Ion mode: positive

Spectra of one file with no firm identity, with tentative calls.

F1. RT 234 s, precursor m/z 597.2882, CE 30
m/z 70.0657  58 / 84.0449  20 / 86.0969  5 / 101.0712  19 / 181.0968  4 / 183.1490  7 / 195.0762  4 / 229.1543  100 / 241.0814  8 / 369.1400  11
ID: Ion C26H41N6O10+, likely [M+H]+ of C26H40N6O10; structure open.
Assigned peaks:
- 70.0657: C4H8N+
- 84.0449: C4H6NO+
- 86.0969: C5H12N+
- 101.0712: C4H9N2O+
- 181.0968: C9H13N2O2+
- 183.1490: C10H19N2O+
- 195.0762: C9H11N2O3+
- 229.1543: C11H21N2O3+
- 241.0814: C10H13N2O5+
- 369.1400: C15H21N4O7+

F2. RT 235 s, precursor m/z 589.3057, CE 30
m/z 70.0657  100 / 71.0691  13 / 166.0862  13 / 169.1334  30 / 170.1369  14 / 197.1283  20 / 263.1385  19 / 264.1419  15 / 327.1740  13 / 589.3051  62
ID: [M+H]+ of C29H41N5O8; a weak lead is CC(C)C(NC(=O)C1CCCN1)C(=O)NC(CCC(=O)O)C(=O)N1CCCC1C(=O)NC(Cc1ccccc1)C(=O)O or something close to it. What was isolated is the M+1 isotope of that ion.

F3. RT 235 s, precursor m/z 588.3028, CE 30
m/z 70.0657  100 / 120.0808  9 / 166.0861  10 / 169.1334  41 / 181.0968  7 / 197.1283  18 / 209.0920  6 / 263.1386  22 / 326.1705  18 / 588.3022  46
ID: [M+H]+ of C29H41N5O8; a weak lead is CC(C)C(NC(=O)C1CCCN1)C(=O)NC(CCC(=O)O)C(=O)N1CCCC1C(=O)NC(Cc1ccccc1)C(=O)O or something close to it.
Chance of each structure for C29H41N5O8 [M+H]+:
- CC(C)C(NC(=O)C1CCCN1)C(=O)NC(CCC(=O)O)C(=O)N1CCCC1C(=O)NC(Cc1ccccc1)C(=O)O, p=0.39
- CC(C)C(N)C(=O)N1CCCC1C(=O)NC(CCC(=O)O)C(=O)N1CCCC1C(=O)NC(Cc1ccccc1)C(=O)O (in silico), p=0.06
- other, p=0.55
Assigned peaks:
- 70.0657: C4H8N+
- 120.0808: C8H10N+
- 166.0861: C9H12NO2+
- 169.1334: C9H17N2O+
- 181.0968: C9H13N2O2+
- 197.1283: C10H17N2O2+
- 209.0920: C10H13N2O3+
- 263.1386: C14H19N2O3+
- 326.1705: C15H24N3O5+
- 588.3022: C29H42N5O8+ (precursor)
